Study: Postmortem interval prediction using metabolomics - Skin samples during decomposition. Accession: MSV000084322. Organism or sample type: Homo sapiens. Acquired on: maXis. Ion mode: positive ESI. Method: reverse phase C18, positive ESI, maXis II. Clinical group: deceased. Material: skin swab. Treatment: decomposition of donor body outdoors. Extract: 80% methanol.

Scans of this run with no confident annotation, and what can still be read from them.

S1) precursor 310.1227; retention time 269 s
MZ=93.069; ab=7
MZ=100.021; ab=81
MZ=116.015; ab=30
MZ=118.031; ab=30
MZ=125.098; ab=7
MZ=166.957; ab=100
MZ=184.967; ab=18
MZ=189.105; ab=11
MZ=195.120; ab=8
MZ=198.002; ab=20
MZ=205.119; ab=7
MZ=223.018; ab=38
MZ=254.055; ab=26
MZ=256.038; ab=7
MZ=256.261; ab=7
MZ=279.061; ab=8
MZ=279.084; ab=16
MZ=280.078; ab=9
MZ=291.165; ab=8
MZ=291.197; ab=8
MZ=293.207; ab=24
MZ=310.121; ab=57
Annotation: Likely formula C12H24NO4PS ([M+H]+, ion C12H25NO4PS+).
Peak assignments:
93.069 C7H9+
100.021 C4H6NS+
118.031 C4H8NOS+ (C8H17O3P lost)
166.957 C3H4O4PS+ (C9H21N lost)
223.018 C7H12O4PS+ (C5H13N lost)
279.084 C11H20O4PS+ (CH5N lost)
280.078 C10H19NO4PS+ (C2H6 lost)
310.121 precursor

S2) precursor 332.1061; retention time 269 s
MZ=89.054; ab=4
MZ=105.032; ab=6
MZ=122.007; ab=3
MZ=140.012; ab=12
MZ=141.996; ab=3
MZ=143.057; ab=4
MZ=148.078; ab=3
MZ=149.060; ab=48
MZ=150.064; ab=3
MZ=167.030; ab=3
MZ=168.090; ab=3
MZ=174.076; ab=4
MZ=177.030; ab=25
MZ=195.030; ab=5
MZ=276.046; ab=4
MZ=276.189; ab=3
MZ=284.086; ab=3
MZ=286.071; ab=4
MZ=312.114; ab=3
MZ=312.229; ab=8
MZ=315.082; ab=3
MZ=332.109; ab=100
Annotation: Ion formula probably C12H24NNaO4PS+. Another ion of the same compound would help confirm this.

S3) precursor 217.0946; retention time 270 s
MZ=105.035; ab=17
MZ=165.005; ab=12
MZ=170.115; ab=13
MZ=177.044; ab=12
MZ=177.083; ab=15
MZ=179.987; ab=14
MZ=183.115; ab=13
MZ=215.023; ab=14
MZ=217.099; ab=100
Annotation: Ion formula probably C8H19NaO3P+. Another ion of the same compound would help confirm this.

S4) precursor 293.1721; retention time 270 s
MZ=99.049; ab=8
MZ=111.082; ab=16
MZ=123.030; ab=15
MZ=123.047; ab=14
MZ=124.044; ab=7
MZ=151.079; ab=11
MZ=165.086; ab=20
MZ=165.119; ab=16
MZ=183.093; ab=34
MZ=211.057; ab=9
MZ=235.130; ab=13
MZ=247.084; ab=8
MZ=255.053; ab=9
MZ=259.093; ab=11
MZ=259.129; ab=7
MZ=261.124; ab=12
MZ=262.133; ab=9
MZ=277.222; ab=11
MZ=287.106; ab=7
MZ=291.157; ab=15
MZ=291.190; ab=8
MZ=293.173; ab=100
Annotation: Ion formula probably C17H25O4+. This scan alone may not settle the call.

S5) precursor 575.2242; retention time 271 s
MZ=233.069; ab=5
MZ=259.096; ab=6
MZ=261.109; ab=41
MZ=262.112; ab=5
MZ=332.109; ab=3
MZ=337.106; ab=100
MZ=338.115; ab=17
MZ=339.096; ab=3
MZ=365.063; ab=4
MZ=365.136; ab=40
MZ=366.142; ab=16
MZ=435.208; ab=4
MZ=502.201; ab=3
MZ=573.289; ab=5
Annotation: Likely formula C31H36O9 ([M+Na]+, ion C31H36NaO9+).
Peak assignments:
261.109 C13H18NaO4+

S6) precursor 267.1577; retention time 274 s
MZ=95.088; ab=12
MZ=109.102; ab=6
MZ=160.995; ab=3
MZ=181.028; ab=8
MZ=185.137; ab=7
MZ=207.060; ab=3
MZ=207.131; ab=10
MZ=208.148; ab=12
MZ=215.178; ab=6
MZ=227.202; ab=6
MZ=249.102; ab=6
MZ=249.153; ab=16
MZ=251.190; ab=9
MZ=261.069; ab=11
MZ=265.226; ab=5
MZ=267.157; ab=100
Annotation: Ion formula probably C15H23O4+. This scan alone may not settle the call.

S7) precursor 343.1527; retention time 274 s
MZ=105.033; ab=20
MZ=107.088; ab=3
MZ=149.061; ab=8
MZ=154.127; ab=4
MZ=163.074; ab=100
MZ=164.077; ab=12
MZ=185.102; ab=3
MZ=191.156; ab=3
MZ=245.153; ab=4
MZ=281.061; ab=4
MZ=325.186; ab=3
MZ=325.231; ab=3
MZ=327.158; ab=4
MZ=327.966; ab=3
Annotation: [M+H]+ of C20H22O5; best candidate, uncertain: Di(propylene glycol) dibenzoate, CC(COCC(C)OC(=O)c1ccccc1)OC(=O)c1ccccc1. Class: Benzene and substituted derivatives.
Candidates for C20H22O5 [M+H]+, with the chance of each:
Di(propylene glycol) dibenzoate, CC(COCC(C)OC(=O)c1ccccc1)OC(=O)c1ccccc1, p=0.57
2-(2-benzoyloxypropoxy)propyl benzoate, CC(COC(=O)c1ccccc1)OCC(C)OC(=O)c1ccccc1, p=0.11
3-(3-benzoyloxypropoxy)propyl benzoate, O=C(OCCCOCCCOC(=O)c1ccccc1)c1ccccc1, p=0.10
2-(1-benzoyloxypropan-2-yloxy)propyl benzoate, CC(COC(=O)c1ccccc1)OC(C)COC(=O)c1ccccc1, p=0.09
not listed, p=0.13
Peak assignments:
105.033 C7H5O+
149.061 C9H9O2+ (C11H14O3 lost)
163.074 C10H11O2+ (C10H12O3 lost)

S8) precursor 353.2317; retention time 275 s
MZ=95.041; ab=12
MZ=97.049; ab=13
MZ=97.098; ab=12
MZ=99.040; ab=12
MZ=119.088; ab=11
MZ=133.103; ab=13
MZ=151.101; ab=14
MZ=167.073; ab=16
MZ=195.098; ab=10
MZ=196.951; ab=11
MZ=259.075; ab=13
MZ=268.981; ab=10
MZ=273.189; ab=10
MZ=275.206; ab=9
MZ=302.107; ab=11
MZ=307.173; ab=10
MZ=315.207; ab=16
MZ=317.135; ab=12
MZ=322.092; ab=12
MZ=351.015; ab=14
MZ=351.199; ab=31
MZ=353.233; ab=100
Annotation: Ion formula probably C20H33O5+. This scan alone may not settle the call.

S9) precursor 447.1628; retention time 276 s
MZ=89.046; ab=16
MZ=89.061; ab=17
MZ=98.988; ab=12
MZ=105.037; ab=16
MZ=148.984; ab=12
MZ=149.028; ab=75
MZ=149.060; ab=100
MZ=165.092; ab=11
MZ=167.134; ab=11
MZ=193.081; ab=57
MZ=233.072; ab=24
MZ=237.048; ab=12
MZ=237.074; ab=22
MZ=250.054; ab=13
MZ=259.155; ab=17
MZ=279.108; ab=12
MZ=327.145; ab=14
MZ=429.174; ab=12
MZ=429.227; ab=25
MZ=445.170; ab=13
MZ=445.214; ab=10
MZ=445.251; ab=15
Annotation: Ion formula C23H27O9+; adduct and structure open. This scan alone may not settle the call.

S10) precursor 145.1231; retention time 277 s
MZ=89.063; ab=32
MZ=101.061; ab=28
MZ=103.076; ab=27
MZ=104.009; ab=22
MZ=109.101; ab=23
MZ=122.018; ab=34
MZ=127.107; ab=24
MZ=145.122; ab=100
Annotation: Ion formula C8H17O2+; adduct and structure open.

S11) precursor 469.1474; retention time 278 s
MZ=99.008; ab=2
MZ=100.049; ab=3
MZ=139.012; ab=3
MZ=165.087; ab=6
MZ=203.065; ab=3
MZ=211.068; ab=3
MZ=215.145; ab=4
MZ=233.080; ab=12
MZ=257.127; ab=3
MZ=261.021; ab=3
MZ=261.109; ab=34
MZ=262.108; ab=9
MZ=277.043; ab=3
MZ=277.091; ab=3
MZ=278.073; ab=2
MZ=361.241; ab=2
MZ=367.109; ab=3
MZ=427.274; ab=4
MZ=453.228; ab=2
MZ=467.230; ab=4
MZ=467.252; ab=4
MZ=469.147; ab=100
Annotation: Ion formula probably C23H26NaO9+. Another ion of the same compound would help confirm this.
Peak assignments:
99.008 C4H3O3+
165.087 C8H14NaO2+
215.145 C15H19O+
261.021 C7H10NaO9+
261.109 C13H18NaO4+
469.147 precursor

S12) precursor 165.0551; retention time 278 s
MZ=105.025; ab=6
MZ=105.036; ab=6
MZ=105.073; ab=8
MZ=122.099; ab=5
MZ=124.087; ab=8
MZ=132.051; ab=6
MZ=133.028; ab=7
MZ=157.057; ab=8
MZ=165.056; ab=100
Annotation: Ion formula C9H9O3+; adduct and structure open. This scan alone may not settle the call.

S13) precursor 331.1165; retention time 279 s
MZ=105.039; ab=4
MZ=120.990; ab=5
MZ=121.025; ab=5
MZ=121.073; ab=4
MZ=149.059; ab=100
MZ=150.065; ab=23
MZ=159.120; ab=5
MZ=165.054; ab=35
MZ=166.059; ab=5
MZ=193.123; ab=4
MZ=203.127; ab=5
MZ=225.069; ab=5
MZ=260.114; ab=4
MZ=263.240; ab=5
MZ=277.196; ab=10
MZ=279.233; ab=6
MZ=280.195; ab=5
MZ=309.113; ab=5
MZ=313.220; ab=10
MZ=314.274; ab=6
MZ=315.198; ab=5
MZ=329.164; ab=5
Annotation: Likely formula C18H18O6 ([M+H]+, ion C18H19O6+).
Peak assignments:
149.059 C9H9O2+ (C9H10O4 lost)
165.054 C9H9O3+ (C9H10O3 lost)

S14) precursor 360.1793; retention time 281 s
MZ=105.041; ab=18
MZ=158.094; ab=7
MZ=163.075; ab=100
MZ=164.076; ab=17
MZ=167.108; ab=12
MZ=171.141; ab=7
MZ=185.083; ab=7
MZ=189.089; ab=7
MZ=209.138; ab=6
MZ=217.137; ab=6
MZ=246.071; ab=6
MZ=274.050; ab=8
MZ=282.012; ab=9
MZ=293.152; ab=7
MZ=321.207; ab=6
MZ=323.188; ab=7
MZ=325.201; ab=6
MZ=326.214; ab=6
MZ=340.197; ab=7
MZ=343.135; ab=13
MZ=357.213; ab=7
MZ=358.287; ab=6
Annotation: Ion formula probably C20H26NO5+. This scan alone may not settle the call.
Candidates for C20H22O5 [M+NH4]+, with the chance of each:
Di(propylene glycol) dibenzoate, CC(COCC(C)OC(=O)c1ccccc1)OC(=O)c1ccccc1, p=0.30
3-(2-benzoyloxypropoxy)propyl benzoate, CC(COCCCOC(=O)c1ccccc1)OC(=O)c1ccccc1, p=0.05
not listed, p=0.65
Peak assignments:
163.075 C10H11O2+ (C10H15NO3 lost)
167.108 C10H15O2+ (C10H11NO3 lost)

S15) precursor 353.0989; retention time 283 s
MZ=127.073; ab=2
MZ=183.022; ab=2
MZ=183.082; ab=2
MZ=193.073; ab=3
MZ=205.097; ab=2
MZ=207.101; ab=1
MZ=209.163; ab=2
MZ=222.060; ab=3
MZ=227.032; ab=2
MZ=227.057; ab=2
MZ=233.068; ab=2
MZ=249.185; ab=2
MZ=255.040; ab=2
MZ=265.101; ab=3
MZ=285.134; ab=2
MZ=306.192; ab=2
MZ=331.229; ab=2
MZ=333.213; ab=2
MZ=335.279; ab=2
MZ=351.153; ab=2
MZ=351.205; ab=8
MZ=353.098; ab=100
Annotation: Ion formula probably C18H18NaO6+. Another ion of the same compound would help confirm this.

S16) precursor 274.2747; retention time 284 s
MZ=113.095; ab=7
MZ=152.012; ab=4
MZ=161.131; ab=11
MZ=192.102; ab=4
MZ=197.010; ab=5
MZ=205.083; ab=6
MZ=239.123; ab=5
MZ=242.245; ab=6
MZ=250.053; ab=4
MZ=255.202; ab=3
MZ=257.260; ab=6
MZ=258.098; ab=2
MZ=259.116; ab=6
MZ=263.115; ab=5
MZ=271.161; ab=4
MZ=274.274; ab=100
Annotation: Ion formula C16H36NO2+; adduct and structure open. This scan alone may not settle the call.

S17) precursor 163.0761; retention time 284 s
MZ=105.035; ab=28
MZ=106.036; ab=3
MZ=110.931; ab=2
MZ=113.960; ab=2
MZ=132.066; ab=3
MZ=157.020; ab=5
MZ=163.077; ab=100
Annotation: Ion formula C10H11O2+; adduct and structure open. This scan alone may not settle the call.
Candidates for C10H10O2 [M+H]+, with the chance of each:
Benzoylacetone, CC(=O)CC(=O)c1ccccc1, p=0.37
Allyl benzoate, C=CCOC(=O)c1ccccc1, p=0.09
not listed, p=0.54
Peak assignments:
105.035 C7H5O+ (C3H6O lost)
163.077 precursor

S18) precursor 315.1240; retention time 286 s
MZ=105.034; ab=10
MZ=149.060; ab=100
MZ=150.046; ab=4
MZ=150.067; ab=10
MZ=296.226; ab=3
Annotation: Likely Diethylene glycol dibenzoate, O=C(OCCOCCOC(=O)c1ccccc1)c1ccccc1 (C18H18O5, [M+H]+).
Candidates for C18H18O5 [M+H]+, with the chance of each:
Diethylene glycol dibenzoate, O=C(OCCOCCOC(=O)c1ccccc1)c1ccccc1, p=0.86
not listed, p=0.14
Peak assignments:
105.034 C7H5O+ benzoyl
149.060 C9H9O2+ (*CCOC(=O)c1ccccc1)

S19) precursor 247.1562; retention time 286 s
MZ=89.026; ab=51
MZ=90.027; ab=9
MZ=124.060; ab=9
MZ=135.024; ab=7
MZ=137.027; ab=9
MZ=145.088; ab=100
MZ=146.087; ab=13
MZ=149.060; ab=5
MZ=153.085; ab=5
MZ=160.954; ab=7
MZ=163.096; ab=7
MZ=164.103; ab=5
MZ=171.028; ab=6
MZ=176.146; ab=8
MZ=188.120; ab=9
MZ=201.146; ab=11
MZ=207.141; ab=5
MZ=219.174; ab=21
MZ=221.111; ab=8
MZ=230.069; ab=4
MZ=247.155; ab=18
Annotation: Ion formula probably C12H23O5+. This scan alone may not settle the call. Some main peaks are unassigned, so the spectrum may be mixed.

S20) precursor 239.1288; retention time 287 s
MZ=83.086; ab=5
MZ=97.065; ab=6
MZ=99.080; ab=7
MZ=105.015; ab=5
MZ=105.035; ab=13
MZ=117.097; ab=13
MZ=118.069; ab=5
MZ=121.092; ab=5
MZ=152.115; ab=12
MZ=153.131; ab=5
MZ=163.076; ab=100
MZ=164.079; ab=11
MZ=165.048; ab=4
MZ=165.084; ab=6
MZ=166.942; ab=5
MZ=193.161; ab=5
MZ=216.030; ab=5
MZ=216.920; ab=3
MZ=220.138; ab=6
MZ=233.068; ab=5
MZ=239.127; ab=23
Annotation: Likely formula C13H18O4 ([M+H]+, ion C13H19O4+). This scan alone may not settle the call.
Candidates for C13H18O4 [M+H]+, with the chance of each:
1-(2-hydroxypropoxy)propan-2-yl benzoate, CC(O)COCC(C)OC(=O)c1ccccc1, p=0.30
3-(3-hydroxypropoxy)propyl benzoate, O=C(OCCCOCCCO)c1ccccc1, p=0.11
2-(2-hydroxypropoxy)propyl benzoate, CC(O)COC(C)COC(=O)c1ccccc1, p=0.05
1-(1-hydroxypropan-2-yloxy)propan-2-yl benzoate, CC(CO)OCC(C)OC(=O)c1ccccc1, p=0.05
2-(1-hydroxypropan-2-yloxy)propyl benzoate, CC(CO)OC(C)COC(=O)c1ccccc1, p=0.03
not listed, p=0.46
Peak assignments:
83.086 C6H11+ (C7H8O4 lost)
97.065 C6H9O+ (C7H10O3 lost)
99.080 C6H11O+ (C7H8O3 lost)
105.035 C7H5O+ (C6H14O3 lost)
163.076 C10H11O2+ (C3H8O2 lost)
239.127 precursor

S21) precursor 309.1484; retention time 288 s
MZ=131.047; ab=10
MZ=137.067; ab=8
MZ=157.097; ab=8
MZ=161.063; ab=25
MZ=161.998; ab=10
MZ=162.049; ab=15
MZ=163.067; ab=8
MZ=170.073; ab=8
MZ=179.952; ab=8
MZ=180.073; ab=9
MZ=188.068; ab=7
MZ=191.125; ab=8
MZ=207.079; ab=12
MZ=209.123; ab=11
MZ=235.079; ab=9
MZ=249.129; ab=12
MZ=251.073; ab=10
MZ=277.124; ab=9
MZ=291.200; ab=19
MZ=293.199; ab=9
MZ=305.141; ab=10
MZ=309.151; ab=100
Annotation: Losses from the precursor: CH4O to 277.124, C2H4O2 to 249.129.

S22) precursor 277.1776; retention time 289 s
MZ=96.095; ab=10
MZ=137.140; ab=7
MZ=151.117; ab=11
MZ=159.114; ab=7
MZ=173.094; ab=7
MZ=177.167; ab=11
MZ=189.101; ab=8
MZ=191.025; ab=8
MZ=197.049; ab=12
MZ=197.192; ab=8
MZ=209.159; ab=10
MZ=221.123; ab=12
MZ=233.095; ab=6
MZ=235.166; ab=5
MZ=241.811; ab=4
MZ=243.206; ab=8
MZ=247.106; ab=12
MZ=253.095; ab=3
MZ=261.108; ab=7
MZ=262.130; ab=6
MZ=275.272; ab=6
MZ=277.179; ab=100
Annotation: Ion formula probably C15H26NaO3+. This scan alone may not settle the call.
